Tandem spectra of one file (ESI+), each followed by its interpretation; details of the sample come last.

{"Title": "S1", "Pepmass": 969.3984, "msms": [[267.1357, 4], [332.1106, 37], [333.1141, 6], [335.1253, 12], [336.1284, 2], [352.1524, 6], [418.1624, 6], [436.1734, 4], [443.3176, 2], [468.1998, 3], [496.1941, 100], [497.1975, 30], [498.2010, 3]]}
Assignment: Ion formula probably C50H62N2NaO16+. RT = 10.8 min.
Peak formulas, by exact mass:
352.1524 C19H23NNaO4+
332.1106 C15H19NNaO6+

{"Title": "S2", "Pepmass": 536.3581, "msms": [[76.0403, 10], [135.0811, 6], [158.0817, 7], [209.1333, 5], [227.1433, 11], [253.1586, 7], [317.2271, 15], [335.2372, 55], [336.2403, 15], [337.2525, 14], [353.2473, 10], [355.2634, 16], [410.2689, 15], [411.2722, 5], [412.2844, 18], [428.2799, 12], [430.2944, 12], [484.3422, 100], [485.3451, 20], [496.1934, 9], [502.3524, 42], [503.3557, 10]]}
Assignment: Small ions: 158.0817 C7H12NO3+, 135.0811 C9H11O+, 76.0403 C2H6NO2+. RT = 10.8 min

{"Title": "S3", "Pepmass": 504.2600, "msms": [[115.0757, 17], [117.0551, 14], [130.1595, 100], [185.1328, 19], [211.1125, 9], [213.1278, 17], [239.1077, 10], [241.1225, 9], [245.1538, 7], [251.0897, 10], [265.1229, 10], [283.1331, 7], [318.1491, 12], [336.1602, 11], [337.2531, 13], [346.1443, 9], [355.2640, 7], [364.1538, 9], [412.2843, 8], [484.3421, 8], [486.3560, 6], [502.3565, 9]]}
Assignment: Small ions: 130.1595 C8H20N+, 117.0551 C5H9O3+, 115.0757 C6H11O2+. RT = 10.8 min

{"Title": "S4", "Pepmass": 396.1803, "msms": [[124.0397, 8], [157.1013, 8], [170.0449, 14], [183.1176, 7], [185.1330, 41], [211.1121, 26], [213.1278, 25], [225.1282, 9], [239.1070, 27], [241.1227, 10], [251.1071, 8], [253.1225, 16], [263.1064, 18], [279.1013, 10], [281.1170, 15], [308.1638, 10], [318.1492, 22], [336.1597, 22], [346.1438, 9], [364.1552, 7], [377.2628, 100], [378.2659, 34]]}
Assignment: C23H26NO5+; most likely C23H25NO5 as [M+H]+. No structure assigned. RT = 10.8 min.
Peak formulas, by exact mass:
364.1552 C22H22NO4+ loss of CH4O
346.1438 C22H20NO3+ loss of CH6O2
336.1597 C21H22NO3+ loss of C2H4O2
318.1492 C21H20NO2+ loss of C2H6O3
281.1170 C18H17O3+
279.1013 C18H15O3+
253.1225 C17H17O2+
251.1071 C17H15O2+
241.1227 C16H17O2+
239.1070 C16H15O2+
225.1282 C16H17O+
213.1278 C15H17O+
211.1121 C15H15O+
185.1330 C14H17+
183.1176 C14H15+
170.0449 C7H8NO4+
157.1013 C12H13+
124.0397 C6H6NO2+

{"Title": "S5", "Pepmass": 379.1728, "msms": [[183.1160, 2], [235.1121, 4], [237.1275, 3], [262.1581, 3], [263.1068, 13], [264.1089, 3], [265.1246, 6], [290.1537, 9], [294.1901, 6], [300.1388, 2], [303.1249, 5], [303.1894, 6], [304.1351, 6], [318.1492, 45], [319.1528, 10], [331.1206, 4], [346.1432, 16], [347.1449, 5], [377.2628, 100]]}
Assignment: Likely metal adduct ion. RT = 10.8 min

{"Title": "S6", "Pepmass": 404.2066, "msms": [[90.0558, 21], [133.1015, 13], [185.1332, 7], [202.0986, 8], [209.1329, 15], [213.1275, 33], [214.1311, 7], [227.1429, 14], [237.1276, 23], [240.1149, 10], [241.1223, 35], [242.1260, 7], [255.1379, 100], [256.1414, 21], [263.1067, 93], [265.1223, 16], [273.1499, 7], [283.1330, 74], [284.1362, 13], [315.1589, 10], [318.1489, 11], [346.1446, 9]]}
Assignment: C22H30NO6+; most likely C22H29NO6 as [M+H]+. No structure assigned. RT = 10.8 min.
Peak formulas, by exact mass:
318.1489 C21H20NO2+ loss of CH10O4
315.1589 C19H23O4+ loss of C3H7NO2
283.1330 C18H19O3+
273.1499 C17H21O3+
255.1379 C17H19O2+
241.1223 C16H17O2+
237.1276 C17H17O+
227.1429 C16H19O+
213.1275 C15H17O+
209.1329 C16H17+
185.1332 C14H17+
133.1015 C10H13+
90.0558 C3H8NO2+

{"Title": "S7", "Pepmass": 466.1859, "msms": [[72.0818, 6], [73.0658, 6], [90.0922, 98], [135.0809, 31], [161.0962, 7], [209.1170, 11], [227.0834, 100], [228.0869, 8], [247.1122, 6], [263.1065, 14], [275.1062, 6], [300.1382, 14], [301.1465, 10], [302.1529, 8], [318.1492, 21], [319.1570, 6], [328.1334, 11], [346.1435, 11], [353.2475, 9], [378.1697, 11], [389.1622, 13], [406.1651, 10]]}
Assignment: Ion formula probably C26H28NO7+. RT = 10.8 min.
Peak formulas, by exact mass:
406.1651 C24H24NO5+ loss of C2H4O2
389.1622 C21H25O7+ loss of C5H3N
378.1697 C23H24NO4+ loss of C3H4O3
346.1435 C22H20NO3+
328.1334 C22H18NO2+
318.1492 C21H20NO2+
301.1465 C21H19NO+•
300.1382 C21H18NO+
263.1065 C18H15O2+
247.1122 C18H15O+
161.0962 C11H13O+
135.0809 C9H11O+
90.0922 C4H12NO+
73.0658 C4H9O+
72.0818 C4H10N+

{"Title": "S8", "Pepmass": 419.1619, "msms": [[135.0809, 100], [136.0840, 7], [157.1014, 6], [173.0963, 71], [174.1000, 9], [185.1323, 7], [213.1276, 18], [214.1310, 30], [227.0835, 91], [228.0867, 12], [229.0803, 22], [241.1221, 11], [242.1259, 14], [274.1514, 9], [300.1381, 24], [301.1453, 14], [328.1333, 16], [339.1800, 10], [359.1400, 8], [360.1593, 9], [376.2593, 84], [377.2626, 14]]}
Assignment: C23H28ClO5+; most likely C23H27ClO5 as [M+H]+. No structure assigned. RT = 10.8 min.
Peak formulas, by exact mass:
328.1333 C19H20O5+•
301.1453 C18H21O4+
300.1381 C18H20O4+•
227.0835 C12H16ClO2+
213.1276 C15H17O+
185.1323 C14H17+
173.0963 C12H13O+
157.1014 C12H13+
135.0809 C9H11O+

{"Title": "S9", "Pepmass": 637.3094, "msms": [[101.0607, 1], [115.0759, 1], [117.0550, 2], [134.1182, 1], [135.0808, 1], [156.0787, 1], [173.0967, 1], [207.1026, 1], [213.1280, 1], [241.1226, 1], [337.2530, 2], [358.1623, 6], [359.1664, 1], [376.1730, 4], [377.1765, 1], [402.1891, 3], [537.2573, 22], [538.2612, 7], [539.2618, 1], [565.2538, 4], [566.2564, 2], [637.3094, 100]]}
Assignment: C33H46N2NaO9+; most likely C33H46N2O9 as [M+Na]+. No structure assigned. RT = 10.8 min.
Peak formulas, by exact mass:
637.3094 precursor
565.2538 C29H38N2NaO8+ loss of C4H8O
537.2573 C28H38N2NaO7+
402.1891 C20H29NNaO6+
376.1730 C18H27NNaO6+
358.1623 C18H25NNaO5+
241.1226 C16H17O2+
213.1280 C15H17O+
173.0967 C12H13O+
156.0787 C9H11NNa+
135.0808 C9H11O+
134.1182 C6H16NO2+
117.0550 C5H9O3+
115.0759 C6H11O2+
101.0607 C5H9O2+

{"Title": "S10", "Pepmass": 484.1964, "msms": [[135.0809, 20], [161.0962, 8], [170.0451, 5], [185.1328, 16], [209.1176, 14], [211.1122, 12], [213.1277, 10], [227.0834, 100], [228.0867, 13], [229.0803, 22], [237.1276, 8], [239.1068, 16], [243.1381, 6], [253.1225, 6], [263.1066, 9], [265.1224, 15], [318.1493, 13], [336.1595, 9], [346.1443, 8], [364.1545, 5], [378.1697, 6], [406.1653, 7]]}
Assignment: C26H30NO8+; most likely C26H29NO8 as [M+H]+. No structure assigned. RT = 10.8 min.
Peak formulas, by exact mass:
406.1653 C24H24NO5+ loss of C2H6O3
378.1697 C23H24NO4+
364.1545 C22H22NO4+
346.1443 C22H20NO3+
336.1595 C21H22NO3+
318.1493 C21H20NO2+
265.1224 C18H17O2+
263.1066 C18H15O2+
253.1225 C17H17O2+
243.1381 C16H19O2+
239.1068 C16H15O2+
237.1276 C17H17O+
213.1277 C15H17O+
211.1122 C15H15O+
209.1176 C12H17O3+
185.1328 C14H17+
170.0451 C7H8NO4+
161.0962 C11H13O+
135.0809 C9H11O+

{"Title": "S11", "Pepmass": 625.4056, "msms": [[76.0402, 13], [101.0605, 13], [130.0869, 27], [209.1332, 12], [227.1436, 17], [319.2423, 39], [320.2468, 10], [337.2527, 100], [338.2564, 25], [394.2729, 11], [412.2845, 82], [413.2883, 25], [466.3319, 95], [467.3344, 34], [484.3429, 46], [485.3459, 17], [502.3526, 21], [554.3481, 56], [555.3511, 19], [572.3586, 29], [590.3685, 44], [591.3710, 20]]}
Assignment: C33H57N2O9+; most likely C33H53NO9 as [M+NH4]+. No structure assigned. RT = 10.8 min.
Peak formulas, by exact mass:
590.3685 C33H52NO8+ loss of H2O + NH3
572.3586 C33H50NO7+ loss of 2 H2O + NH3
554.3481 C33H48NO6+ loss of H9NO3
484.3429 C30H46NO4+
466.3319 C30H44NO3+
412.2845 C23H40O6+•
394.2729 C23H38O5+•
337.2527 C24H33O+
319.2423 C24H31+
227.1436 C16H19O+
209.1332 C16H17+
130.0869 C6H12NO2+
101.0605 C5H9O2+
76.0402 C2H6NO2+

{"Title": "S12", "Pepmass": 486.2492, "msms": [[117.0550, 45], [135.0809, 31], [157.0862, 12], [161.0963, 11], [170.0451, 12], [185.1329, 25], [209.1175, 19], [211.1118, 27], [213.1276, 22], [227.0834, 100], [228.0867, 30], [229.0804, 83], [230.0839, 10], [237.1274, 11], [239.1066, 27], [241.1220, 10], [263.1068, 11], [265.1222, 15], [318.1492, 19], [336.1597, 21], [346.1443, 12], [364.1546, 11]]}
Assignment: Small ions: 135.0809 C9H11O+, 117.0550 C5H9O3+. RT = 10.8 min

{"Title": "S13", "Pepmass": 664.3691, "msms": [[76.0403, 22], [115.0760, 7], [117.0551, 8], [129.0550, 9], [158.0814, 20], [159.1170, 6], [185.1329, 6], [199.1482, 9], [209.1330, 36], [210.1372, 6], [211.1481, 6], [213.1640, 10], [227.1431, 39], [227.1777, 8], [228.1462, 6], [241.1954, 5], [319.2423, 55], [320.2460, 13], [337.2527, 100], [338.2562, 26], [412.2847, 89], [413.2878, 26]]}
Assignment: Small ions: 159.1170 C12H15+, 129.0550 C6H9O3+, 117.0551 C5H9O3+, 115.0760 C6H11O2+, 76.0403 C2H6NO2+. RT = 10.8 min

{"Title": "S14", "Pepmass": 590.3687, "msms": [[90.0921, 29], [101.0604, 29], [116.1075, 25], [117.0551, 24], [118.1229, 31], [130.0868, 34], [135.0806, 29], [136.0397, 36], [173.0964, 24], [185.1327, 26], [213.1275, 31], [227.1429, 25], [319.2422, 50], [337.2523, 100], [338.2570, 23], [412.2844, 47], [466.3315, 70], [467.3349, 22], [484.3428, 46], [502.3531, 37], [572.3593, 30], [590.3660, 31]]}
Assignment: C33H52NO8+; most likely C33H51NO8 as [M+H]+. No structure assigned. Likely class: Steroids and steroid derivatives. RT = 10.8 min.
Peak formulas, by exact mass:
590.3660 precursor
572.3593 C33H50NO7+ loss of H2O
502.3531 C30H48NO5+ loss of C3H4O3
484.3428 C30H46NO4+
466.3315 C30H44NO3+
412.2844 C26H38NO3+
337.2523 C24H33O+
319.2422 C24H31+
227.1429 C16H19O+
213.1275 C15H17O+
185.1327 C14H17+
173.0964 C12H13O+
136.0397 C7H6NO2+
135.0806 C9H11O+
130.0868 C6H12NO2+
118.1229 C6H16NO+
117.0551 C5H9O3+
116.1075 C6H14NO+
101.0604 C5H9O2+
90.0921 C4H12NO+
Chance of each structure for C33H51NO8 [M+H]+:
CC(CCC(=O)NCC(=O)O)C1CCC2C3C(=O)CC4CC(OC(=O)CCCCCC(=O)O)CCC4(C)C3CCC12C (in silico), p=10%
other, p=90%

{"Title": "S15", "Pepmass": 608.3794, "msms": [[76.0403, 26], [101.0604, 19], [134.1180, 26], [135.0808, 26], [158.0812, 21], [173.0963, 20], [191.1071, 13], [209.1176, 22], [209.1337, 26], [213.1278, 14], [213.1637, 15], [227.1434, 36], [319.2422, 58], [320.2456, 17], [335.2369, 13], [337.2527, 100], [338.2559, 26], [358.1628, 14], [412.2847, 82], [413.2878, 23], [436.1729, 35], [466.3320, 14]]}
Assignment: C33H54NO9+; most likely C33H53NO9 as [M+H]+. No structure assigned. RT = 10.9 min.
Peak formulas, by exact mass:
466.3320 C30H44NO3+
436.1729 C22H28O9+•
412.2847 C26H38NO3+
358.1628 C17H26O8+•
337.2527 C24H33O+
319.2422 C24H31+
227.1434 C16H19O+
213.1637 C16H21+
213.1278 C15H17O+
209.1337 C16H17+
209.1176 C12H17O3+
191.1071 C12H15O2+
173.0963 C12H13O+
158.0812 C7H12NO3+
135.0808 C9H11O+
134.1180 C6H16NO2+
101.0604 C5H9O2+
76.0403 C2H6NO2+
Chance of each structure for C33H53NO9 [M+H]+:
CC(CCC(=O)NCC(=O)O)C1CCC2C3C(O)CC4CC(OC(=O)CCCCCC(=O)O)CCC4(C)C3CC(O)C12C (in silico), p=12%
CC(CCC(=O)NCC(=O)O)C1CCC2C3C(O)CC4CC(O)CCC4(C)C3CC(OC(=O)CCCCCC(=O)O)C12C (in silico), p=3%
other, p=85%

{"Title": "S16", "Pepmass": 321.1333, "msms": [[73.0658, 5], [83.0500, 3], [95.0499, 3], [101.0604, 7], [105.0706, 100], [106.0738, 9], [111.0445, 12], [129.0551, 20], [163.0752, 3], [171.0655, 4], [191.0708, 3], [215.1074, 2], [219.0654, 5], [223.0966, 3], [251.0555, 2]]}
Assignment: C17H21O6+; most likely C17H20O6 as [M+H]+. No structure assigned. RT = 10.9 min.
Peak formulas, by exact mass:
219.0654 C12H11O4+
171.0655 C8H11O4+
129.0551 C6H9O3+
111.0445 C6H7O2+
105.0706 C8H9+
101.0604 C5H9O2+
73.0658 C4H9O+

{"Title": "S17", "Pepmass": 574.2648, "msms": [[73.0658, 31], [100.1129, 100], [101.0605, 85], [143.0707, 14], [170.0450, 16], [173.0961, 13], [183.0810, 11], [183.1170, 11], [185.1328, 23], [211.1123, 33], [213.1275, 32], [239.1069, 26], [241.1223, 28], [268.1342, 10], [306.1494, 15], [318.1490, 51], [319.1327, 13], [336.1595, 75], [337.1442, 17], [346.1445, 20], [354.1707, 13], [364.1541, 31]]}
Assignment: C30H40NO10+; most likely C30H39NO10 as [M+H]+. No structure assigned. RT = 10.9 min.
Peak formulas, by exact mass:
364.1541 C22H22NO4+
354.1707 C21H24NO4+
337.1442 C21H21O4+
336.1595 C21H22NO3+
319.1327 C21H19O3+
318.1490 C21H20NO2+
306.1494 C20H20NO2+
268.1342 C17H18NO2+
241.1223 C16H17O2+
239.1069 C16H15O2+
213.1275 C15H17O+
211.1123 C15H15O+
185.1328 C14H17+
183.1170 C14H15+
183.0810 C13H11O+
173.0961 C12H13O+
170.0450 C7H8NO4+
143.0707 C7H11O3+
101.0605 C5H9O2+
100.1129 C6H14N+
73.0658 C4H9O+

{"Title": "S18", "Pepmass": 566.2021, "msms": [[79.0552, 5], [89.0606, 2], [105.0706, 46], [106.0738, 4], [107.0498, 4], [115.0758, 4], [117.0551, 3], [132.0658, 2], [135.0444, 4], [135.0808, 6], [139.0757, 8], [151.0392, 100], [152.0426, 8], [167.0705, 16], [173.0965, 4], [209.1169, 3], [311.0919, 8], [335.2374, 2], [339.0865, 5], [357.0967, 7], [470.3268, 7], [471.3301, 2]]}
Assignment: Ion formula probably C28H33NNaO10+. Another ion of the same compound would help confirm this. RT = 10.9 min.
Peak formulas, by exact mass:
311.0919 C18H15O5+
173.0965 C12H13O+
167.0705 C9H11O3+
151.0392 C8H7O3+
139.0757 C8H11O2+
135.0808 C9H11O+
105.0706 C8H9+
79.0552 C6H7+

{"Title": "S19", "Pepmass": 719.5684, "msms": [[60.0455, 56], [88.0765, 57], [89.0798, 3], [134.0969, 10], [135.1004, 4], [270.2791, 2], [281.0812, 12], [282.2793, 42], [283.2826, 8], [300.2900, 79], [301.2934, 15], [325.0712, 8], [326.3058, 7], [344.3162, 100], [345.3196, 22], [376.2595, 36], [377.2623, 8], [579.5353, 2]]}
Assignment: Small ions: 134.0969 C9H12N+, 88.0765 C4H10NO+. RT = 10.9 min

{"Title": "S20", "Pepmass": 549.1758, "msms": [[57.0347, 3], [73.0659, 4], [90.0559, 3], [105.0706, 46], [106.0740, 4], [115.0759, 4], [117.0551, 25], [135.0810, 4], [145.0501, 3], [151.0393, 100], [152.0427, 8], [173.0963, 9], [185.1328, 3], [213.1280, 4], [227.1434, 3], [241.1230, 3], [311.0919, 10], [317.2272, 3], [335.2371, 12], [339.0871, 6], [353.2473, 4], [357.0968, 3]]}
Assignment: Ion formula probably C30H29O10+. RT = 10.9 min.
Peak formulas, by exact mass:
339.0871 C19H15O6+
311.0919 C18H15O5+
173.0963 C12H13O+
151.0393 C8H7O3+
135.0810 C9H11O+
117.0551 C5H9O3+
115.0759 C6H11O2+
105.0706 C8H9+

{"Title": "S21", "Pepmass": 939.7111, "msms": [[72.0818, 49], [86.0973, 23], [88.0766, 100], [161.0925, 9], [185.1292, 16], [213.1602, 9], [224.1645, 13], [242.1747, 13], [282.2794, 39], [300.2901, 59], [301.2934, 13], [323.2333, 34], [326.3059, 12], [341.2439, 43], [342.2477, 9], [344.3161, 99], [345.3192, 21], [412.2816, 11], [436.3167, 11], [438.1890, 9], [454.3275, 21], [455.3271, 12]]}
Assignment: Small ions: 161.0925 C6H13N2O3+, 88.0766 C4H10NO+, 86.0973 C5H12N+. Often a marker: 86.0973 (leucine or isoleucine immonium); isomers are possible. RT = 10.9 min

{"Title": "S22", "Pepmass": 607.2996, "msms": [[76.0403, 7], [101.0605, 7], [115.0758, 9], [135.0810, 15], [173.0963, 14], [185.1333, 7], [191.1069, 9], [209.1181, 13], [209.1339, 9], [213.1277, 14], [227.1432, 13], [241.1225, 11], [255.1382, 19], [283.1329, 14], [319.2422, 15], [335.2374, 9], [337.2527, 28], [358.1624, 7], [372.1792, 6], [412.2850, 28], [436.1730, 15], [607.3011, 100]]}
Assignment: Small ions: 135.0810 C9H11O+, 115.0758 C6H11O2+, 101.0605 C5H9O2+, 76.0403 C2H6NO2+. Candidate ion formulas, none certain: C27H48N2O11P+ (100% of fragment height). RT = 10.9 min

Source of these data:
Source: Fusarium fujikuroi
Instrument: Q Exactive
Material: culture extract
Medium: low-nitrogen ICI medium (6 mM NH4NO3)
Treatment: conditioned medium of R. solanacearum ΔrmyA mutant (no ralsolamycin)
Study: Fusarium
Keywords: Co-Culture 10% ICI 100% ICI
